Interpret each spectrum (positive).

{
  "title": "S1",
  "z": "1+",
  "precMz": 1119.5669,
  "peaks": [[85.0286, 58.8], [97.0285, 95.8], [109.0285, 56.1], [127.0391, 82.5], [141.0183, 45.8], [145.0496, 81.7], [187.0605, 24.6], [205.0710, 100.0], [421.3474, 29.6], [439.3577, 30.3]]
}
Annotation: Fragments with one fitting formula: 85.0286 C4H5O2+. No confident formula. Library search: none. Observed at 3.2 min.

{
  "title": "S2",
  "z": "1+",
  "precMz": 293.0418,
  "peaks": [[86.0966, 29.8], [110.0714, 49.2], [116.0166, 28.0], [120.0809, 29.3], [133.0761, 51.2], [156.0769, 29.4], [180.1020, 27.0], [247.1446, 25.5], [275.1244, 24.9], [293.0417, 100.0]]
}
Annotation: Fragments with one fitting formula: 133.0761 C8H9N2+, 86.0966 C5H12N+. Often a marker: 86.0966 (leucine or isoleucine immonium); isomers are possible. No confident formula. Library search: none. Observed at 2.8 min.

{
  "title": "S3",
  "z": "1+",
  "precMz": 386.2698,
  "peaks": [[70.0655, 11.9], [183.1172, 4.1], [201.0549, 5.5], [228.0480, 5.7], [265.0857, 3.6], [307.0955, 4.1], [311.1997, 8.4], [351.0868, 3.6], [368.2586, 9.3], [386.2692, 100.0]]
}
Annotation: Best ion formula, uncertain: C24H36NO3+. Observed at 3.3 min.
Peak assignments: 386.2692: C24H36NO3+ (precursor) | 368.2586: C24H34NO2+ (loss of H2O) | 311.1997: C21H27O2+ (loss of C3H9NO) | 201.0549: C12H9O3+ | 183.1172: C14H15+ | 70.0655: C4H8N+

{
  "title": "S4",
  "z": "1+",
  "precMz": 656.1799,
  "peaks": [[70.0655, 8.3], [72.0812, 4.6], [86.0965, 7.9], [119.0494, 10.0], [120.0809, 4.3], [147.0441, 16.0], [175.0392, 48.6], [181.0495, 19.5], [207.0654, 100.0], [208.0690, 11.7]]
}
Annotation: Best ion formula, uncertain: C28H34NO17+. Observed at 2.9 min.
Peak assignments: 207.0654: C11H11O4+ | 181.0495: C9H9O4+ | 175.0392: C10H7O3+ | 147.0441: C9H7O2+ | 119.0494: C8H7O+

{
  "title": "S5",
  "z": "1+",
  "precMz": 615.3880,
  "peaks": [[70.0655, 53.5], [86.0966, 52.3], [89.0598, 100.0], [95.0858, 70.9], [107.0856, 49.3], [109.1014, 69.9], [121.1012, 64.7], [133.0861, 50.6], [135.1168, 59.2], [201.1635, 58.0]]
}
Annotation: Fragments with one fitting formula: 135.1168 C10H15+, 109.1014 C8H13+, 107.0856 C8H11+, 95.0858 C7H11+, 89.0598 C4H9O2+, 86.0966 C5H12N+, 70.0655 C4H8N+. Often a marker: 89.0598 (polyethylene glycol unit), 86.0966 (leucine or isoleucine immonium), 70.0655 (proline immonium); isomers are possible. No confident formula. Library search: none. Observed at 3.2 min.

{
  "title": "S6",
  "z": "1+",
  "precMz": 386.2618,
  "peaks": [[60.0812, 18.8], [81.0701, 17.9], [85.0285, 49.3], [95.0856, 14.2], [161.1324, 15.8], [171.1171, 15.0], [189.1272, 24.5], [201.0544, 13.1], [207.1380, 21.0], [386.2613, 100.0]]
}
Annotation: Fragments with one fitting formula: 171.1171 C13H15+, 161.1324 C12H17+, 95.0856 C7H11+, 85.0285 C4H5O2+, 81.0701 C6H9+, 60.0812 C3H10N+. Often a marker: 85.0285 (the acylcarnitine marker); isomers are possible. No confident formula. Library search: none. Observed at 3.3 min.

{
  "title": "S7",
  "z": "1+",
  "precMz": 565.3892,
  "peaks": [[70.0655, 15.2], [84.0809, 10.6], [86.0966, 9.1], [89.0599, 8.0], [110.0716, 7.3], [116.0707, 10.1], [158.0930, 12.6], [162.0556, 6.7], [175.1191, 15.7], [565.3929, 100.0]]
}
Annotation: Fragments with one fitting formula: 116.0707 C5H10NO2+, 89.0599 C4H9O2+, 86.0966 C5H12N+, 84.0809 C5H10N+, 70.0655 C4H8N+. Often a marker: 89.0599 (polyethylene glycol unit), 86.0966 (leucine or isoleucine immonium), 84.0809 (lysine or pipecolate immonium); isomers are possible. No confident formula. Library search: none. Observed at 3.1 min.

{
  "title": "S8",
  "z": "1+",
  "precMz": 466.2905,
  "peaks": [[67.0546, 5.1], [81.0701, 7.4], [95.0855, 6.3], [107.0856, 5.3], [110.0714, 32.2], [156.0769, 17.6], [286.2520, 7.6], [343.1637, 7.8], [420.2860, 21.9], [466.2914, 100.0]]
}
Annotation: Best ion formula, uncertain: C24H40N3O6+. Observed at 3.3 min.
Peak assignments: 466.2914: C24H40N3O6+ (precursor) | 420.2860: C23H38N3O4+ (loss of CH2O2) | 286.2520: C20H32N+ | 156.0769: C6H10N3O2+ | 110.0714: C5H8N3+ | 107.0856: C8H11+ | 95.0855: C7H11+ | 81.0701: C6H9+ | 67.0546: C5H7+

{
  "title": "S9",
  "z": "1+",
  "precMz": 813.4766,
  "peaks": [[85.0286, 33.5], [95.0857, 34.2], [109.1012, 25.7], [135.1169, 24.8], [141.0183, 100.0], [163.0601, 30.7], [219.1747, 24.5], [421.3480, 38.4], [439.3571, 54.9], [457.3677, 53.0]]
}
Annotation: Fragments with one fitting formula: 135.1169 C10H15+, 109.1012 C8H13+, 95.0857 C7H11+, 85.0286 C4H5O2+. No confident formula. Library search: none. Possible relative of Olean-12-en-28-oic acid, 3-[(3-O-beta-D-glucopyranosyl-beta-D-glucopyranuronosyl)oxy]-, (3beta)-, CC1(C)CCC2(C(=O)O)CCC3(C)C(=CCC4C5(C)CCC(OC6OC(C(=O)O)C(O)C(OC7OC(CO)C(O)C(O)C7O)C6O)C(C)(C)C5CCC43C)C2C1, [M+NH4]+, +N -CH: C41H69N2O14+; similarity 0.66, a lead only. Observed at 3.0 min.

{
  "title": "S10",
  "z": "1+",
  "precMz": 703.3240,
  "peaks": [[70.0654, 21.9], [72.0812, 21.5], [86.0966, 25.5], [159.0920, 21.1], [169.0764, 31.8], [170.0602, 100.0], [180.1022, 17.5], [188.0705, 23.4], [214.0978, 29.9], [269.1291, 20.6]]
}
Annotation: Fragments with one fitting formula: 159.0920 C10H11N2+, 86.0966 C5H12N+, 72.0812 C4H10N+, 70.0654 C4H8N+. Often a marker: 159.0920 (tryptophan immonium), 86.0966 (leucine or isoleucine immonium), 70.0654 (proline immonium); isomers are possible. No confident formula. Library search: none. Observed at 2.8 min.

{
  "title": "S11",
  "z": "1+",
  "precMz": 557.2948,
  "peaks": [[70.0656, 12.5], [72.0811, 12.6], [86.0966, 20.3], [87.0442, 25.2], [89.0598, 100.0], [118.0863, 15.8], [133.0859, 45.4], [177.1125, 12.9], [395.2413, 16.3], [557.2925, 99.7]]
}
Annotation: Neutral losses: C6H10O5 to 395.2413. Fragments with one fitting formula: 118.0863 C5H12NO2+, 89.0598 C4H9O2+, 87.0442 C4H7O2+, 86.0966 C5H12N+, 72.0811 C4H10N+, 70.0656 C4H8N+. Often a marker: 89.0598 (polyethylene glycol unit), 86.0966 (leucine or isoleucine immonium); isomers are possible. No confident formula. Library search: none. Observed at 3.2 min.

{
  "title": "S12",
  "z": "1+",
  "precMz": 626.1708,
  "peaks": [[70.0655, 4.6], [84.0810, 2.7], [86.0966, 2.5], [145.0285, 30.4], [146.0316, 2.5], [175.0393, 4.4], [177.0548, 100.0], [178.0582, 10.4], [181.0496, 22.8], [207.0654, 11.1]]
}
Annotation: Ion C27H32NO16+, likely [M+NH4]+ of C27H28O16; structure open. Observed at 2.8 min.
Peak assignments: 207.0654: C11H11O4+ | 181.0496: C9H9O4+ | 177.0548: C10H9O3+ | 175.0393: C10H7O3+ | 145.0285: C9H5O2+

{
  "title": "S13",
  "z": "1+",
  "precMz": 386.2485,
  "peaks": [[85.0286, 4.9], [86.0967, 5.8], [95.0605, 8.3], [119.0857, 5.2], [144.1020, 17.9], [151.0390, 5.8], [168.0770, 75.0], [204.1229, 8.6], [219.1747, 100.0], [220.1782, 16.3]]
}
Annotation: Fragments with one fitting formula: 119.0857 C9H11+, 95.0605 C5H7N2+, 86.0967 C5H12N+. No confident formula. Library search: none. Observed at 3.1 min.

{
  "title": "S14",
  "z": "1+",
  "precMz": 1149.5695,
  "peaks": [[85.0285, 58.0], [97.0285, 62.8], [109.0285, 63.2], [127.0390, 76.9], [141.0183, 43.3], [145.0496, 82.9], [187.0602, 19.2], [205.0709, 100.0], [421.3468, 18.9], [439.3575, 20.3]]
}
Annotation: Tentatively CC(=O)OC1CC(C)(C)CC2C3=CCC4C5(C)CCC(OC6OC(C(=O)O)C(O)C(OC7OCC(O)C(O)C7OC7OC(CO)C(O)C(O)C7O)C6OC6OC(CO)C(O)C(O)C6O)C(C)(C)C5CCC4(C)C3(C)CC(O)C12CO or a related isomer (C55H88O25, [M+H]+). Observed at 3.2 min.
Peak assignments: 439.3575: C30H47O2+ | 421.3468: C30H45O+ | 205.0709: C8H13O6+ | 187.0602: C8H11O5+ | 145.0496: C6H9O4+ | 141.0183: C6H5O4+ | 127.0390: C6H7O3+ | 109.0285: C6H5O2+ | 97.0285: C5H5O2+ | 85.0285: C4H5O2+

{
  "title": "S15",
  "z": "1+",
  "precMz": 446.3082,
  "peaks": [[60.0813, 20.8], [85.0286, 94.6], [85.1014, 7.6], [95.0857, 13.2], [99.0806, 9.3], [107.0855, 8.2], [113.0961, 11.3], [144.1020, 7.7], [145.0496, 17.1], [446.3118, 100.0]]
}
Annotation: Likely the lipid CAR 16:1;O3 (C23H43NO7, [M+H]+). Observed at 3.1 min.
Peak assignments: 446.3118: C23H44NO7+ (precursor) | 145.0496: C6H9O4+ | 144.1020: C7H14NO2+ | 113.0961: C7H13O+ | 107.0855: C8H11+ | 99.0806: C6H11O+ | 95.0857: C7H11+ | 85.1014: C6H13+ | 85.0286: C4H5O2+ | 60.0813: C3H10N+

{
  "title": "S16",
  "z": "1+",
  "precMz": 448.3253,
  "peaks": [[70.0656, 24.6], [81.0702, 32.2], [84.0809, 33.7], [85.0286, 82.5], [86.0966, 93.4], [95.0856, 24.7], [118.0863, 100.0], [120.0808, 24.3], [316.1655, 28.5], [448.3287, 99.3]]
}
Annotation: Candidate ion formulas, none certain: C23H46NO7+ 0.53. If C23H46NO7+: main product ions: 95.0856 C7H11+, 85.0286 C4H5O2+, 81.0702 C6H9+. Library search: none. Observed at 2.8 min.

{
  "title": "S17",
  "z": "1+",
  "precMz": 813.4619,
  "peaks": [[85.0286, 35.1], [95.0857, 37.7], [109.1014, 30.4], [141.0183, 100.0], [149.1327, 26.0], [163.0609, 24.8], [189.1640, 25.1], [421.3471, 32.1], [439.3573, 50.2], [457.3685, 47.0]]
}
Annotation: Fragments with one fitting formula: 149.1327 C11H17+, 109.1014 C8H13+, 95.0857 C7H11+, 85.0286 C4H5O2+. No confident formula. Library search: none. Observed at 3.2 min.

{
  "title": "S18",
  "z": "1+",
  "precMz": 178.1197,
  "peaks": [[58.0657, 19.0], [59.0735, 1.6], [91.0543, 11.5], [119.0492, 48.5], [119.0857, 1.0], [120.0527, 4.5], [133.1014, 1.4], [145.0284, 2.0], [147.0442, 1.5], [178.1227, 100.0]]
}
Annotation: Ion C11H16NO+, likely [M+H]+ of C11H15NO; structure open. Observed at 2.9 min.
Peak assignments: 178.1227: C11H16NO+ (precursor) | 119.0492: C8H7O+ (loss of C3H9N) | 91.0543: C7H7+ (loss of C4H9NO) | 58.0657: C3H8N+

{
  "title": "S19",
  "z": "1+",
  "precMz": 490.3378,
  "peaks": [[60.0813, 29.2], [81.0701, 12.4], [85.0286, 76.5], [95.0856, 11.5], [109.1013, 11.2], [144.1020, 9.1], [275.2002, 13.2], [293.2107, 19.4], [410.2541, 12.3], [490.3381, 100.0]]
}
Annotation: Tentatively the lipid CAR 18:1;O4 (C25H47NO8, [M+H]+). Observed at 3.2 min.
Peak assignments: 490.3381: C25H48NO8+ (precursor) | 410.2541: C22H36NO6+ (loss of C3H12O2) | 144.1020: C7H14NO2+ | 109.1013: C8H13+ | 95.0856: C7H11+ | 85.0286: C4H5O2+ | 81.0701: C6H9+ | 60.0813: C3H10N+

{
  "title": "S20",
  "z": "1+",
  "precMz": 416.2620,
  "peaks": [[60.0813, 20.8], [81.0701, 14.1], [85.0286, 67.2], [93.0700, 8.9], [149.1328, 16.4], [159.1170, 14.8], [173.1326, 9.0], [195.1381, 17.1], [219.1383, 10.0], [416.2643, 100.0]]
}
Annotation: Ion C21H38NO7+, likely [M+H]+ of C21H37NO7; structure open. Likely class: Fatty Acyls. Observed at 3.1 min.
Peak assignments: 416.2643: C21H38NO7+ (precursor) | 219.1383: C14H19O2+ | 195.1381: C12H19O2+ | 173.1326: C13H17+ | 159.1170: C12H15+ | 149.1328: C11H17+ | 93.0700: C7H9+ | 85.0286: C4H5O2+ | 81.0701: C6H9+ | 60.0813: C3H10N+

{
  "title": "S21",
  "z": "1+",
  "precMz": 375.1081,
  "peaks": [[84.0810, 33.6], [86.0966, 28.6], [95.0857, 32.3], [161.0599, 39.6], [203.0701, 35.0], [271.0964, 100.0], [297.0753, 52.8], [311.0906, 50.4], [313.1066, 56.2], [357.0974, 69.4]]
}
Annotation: Neutral losses: H2O to 357.0974. Candidate ion formulas, none certain: C20H15N4O4+ 0.63. The first would be C20H14N4O4 as [M+H]+. If C20H15N4O4+: fragment formulas: 357.0974 C20H13N4O3+, 203.0701 C12H11O3+, 161.0599 C10H9O2+. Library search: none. Observed at 2.8 min.

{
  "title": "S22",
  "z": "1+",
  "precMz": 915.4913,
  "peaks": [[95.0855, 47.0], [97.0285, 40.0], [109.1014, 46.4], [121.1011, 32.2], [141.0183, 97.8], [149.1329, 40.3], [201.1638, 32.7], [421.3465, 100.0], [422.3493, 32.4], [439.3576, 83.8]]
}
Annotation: Fragments with one fitting formula: 149.1329 C11H17+, 109.1014 C8H13+, 95.0855 C7H11+. No confident formula. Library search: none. Observed at 3.2 min.

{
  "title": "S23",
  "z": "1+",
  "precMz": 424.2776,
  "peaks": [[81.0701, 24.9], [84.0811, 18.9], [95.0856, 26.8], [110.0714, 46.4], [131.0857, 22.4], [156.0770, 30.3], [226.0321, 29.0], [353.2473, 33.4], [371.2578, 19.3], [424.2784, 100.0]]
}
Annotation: Fragments with one fitting formula: 131.0857 C10H11+, 95.0856 C7H11+, 84.0811 C5H10N+, 81.0701 C6H9+. Often a marker: 84.0811 (lysine or pipecolate immonium); isomers are possible. No confident formula. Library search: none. Observed at 3.0 min.

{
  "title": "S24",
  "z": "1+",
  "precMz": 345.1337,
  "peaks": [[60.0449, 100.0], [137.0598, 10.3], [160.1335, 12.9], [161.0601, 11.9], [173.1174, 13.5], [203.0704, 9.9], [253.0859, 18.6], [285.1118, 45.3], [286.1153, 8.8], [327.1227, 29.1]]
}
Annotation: Best ion formula, uncertain: C19H21O6+. A better scan would help confirm this. Observed at 3.2 min.

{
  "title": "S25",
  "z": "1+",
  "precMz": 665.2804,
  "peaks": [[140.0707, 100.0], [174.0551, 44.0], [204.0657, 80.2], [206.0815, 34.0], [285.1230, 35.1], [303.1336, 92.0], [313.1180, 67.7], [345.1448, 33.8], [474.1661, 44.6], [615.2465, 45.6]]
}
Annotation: Best ion formula, uncertain: C34H41N4O10+. Observed at 2.9 min.
Peak assignments: 615.2465: C33H35N4O8+ (loss of CH6O2) | 474.1661: C26H24N3O6+ | 345.1448: C18H21N2O5+ | 313.1180: C17H17N2O4+ | 303.1336: C16H19N2O4+ | 285.1230: C16H17N2O3+ | 206.0815: C11H12NO3+ | 204.0657: C11H10NO3+ | 174.0551: C10H8NO2+ | 140.0707: C7H10NO2+

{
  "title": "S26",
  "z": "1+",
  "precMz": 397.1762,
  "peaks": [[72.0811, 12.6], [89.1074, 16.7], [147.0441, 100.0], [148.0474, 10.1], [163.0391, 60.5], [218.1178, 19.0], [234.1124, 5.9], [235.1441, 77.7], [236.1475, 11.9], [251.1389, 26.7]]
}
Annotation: [M+H]+ of C22H24N2O5, probably O=C(C=Cc1ccc(O)cc1)NCCCCNC(=O)C=Cc1ccc(O)c(O)c1. Likely class: Cinnamic acids and derivatives. Observed at 2.9 min.
Ranked candidates for C22H24N2O5 [M+H]+: O=C(C=Cc1ccc(O)cc1)NCCCCNC(=O)C=Cc1ccc(O)c(O)c1: 0.75 | none of these: 0.25
Peak assignments: 251.1389: C13H19N2O3+ | 235.1441: C13H19N2O2+ | 234.1124: C13H16NO3+ | 218.1178: C13H16NO2+ | 163.0391: C9H7O3+ caffeoyl acylium | 147.0441: C9H7O2+ coumaroyl acylium | 89.1074: C4H13N2+ | 72.0811: C4H10N+

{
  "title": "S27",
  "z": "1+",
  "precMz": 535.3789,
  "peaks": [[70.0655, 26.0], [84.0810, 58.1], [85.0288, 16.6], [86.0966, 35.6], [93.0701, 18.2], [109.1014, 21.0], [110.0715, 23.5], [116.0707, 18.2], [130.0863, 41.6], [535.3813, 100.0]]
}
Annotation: Fragments with one fitting formula: 116.0707 C5H10NO2+, 109.1014 C8H13+, 93.0701 C7H9+, 86.0966 C5H12N+, 85.0288 C4H5O2+, 84.0810 C5H10N+, 70.0655 C4H8N+. Often a marker: 84.0810 (lysine or pipecolate immonium), 70.0655 (proline immonium); isomers are possible. No confident formula. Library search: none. Observed at 3.1 min.

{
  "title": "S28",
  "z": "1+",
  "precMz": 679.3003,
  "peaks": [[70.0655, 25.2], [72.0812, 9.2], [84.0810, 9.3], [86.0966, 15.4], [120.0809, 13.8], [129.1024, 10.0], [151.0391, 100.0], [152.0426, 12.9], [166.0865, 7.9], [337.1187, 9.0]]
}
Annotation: Fragments with one fitting formula: 120.0809 C8H10N+, 86.0966 C5H12N+, 84.0810 C5H10N+, 72.0812 C4H10N+, 70.0655 C4H8N+. Often a marker: 86.0966 (leucine or isoleucine immonium), 70.0655 (proline immonium); isomers are possible. No confident formula. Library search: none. Observed at 3.0 min.

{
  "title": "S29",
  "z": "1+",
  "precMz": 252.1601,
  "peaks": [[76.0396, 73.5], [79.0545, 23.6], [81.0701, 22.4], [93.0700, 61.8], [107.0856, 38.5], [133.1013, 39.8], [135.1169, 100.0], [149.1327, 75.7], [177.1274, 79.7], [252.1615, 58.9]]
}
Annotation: Neutral losses: C2H5NO2 to 177.1274. Candidate ion formulas, none certain: C14H22NO3+ 0.90. The first would be C14H21NO3 as [M+H]+. If C14H22NO3+: peaks explained: 177.1274 C12H17O+, 149.1327 C11H17+, 135.1169 C10H15+, 133.1013 C10H13+, 107.0856 C8H11+, 93.0700 C7H9+, 81.0701 C6H9+, 79.0545 C6H7+, 76.0396 C2H6NO2+. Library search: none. Observed at 2.8 min.

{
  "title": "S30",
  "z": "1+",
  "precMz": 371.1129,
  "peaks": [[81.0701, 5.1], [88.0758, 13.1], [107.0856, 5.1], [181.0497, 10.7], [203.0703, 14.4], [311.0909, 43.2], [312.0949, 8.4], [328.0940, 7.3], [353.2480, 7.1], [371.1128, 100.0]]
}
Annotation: Ion C20H19O7+, likely [M+H]+ of C20H18O7; structure open. Observed at 3.2 min.
Peak assignments: 371.1128: C20H19O7+ (precursor) | 328.0940: C18H16O6+• | 311.0909: C18H15O5+ (loss of C2H4O2) | 203.0703: C12H11O3+ | 181.0497: C9H9O4+ | 107.0856: C8H11+ | 81.0701: C6H9+

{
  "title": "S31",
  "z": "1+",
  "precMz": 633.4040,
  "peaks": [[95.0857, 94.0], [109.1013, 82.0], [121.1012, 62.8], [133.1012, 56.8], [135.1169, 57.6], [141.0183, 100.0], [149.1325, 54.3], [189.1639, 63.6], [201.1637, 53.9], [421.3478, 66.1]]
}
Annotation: Fragments with one fitting formula: 149.1325 C11H17+, 135.1169 C10H15+, 133.1012 C10H13+, 109.1013 C8H13+, 95.0857 C7H11+. No confident formula. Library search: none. Observed at 3.2 min.

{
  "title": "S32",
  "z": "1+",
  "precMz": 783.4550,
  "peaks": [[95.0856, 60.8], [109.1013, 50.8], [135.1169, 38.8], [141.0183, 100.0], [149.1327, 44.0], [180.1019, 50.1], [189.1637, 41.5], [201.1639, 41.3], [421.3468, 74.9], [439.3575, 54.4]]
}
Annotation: Fragments with one fitting formula: 149.1327 C11H17+, 135.1169 C10H15+, 109.1013 C8H13+, 95.0856 C7H11+. No confident formula. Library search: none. Observed at 3.2 min.

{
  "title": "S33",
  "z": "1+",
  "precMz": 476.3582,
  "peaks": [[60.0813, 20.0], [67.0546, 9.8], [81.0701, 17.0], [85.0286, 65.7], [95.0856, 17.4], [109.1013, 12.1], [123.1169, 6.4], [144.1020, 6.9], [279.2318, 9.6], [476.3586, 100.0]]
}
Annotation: Tentatively the lipid CAR 18:0;O3 (C25H49NO7, [M+H]+). Observed at 3.2 min.
Peak assignments: 476.3586: C25H50NO7+ (precursor) | 144.1020: C7H14NO2+ | 123.1169: C9H15+ | 109.1013: C8H13+ | 95.0856: C7H11+ | 85.0286: C4H5O2+ | 81.0701: C6H9+ | 67.0546: C5H7+ | 60.0813: C3H10N+

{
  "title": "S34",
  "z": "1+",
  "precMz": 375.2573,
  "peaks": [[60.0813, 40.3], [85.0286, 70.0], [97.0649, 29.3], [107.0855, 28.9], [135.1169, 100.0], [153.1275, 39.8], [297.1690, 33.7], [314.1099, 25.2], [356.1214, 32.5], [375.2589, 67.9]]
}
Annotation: Best ion formula, uncertain: C19H36NO6+. What was isolated is the M+1 isotope of that ion. Observed at 3.0 min.

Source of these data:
Organism: Mus musculus
MS platform: Q Exactive
Preparation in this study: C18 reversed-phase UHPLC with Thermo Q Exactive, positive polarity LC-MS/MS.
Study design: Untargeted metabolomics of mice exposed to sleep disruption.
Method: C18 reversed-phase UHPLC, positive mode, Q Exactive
Strain: C57BL/6N
Treatment: sleep disruption (group not specified)
Study: ONR MouseStudy
MassIVE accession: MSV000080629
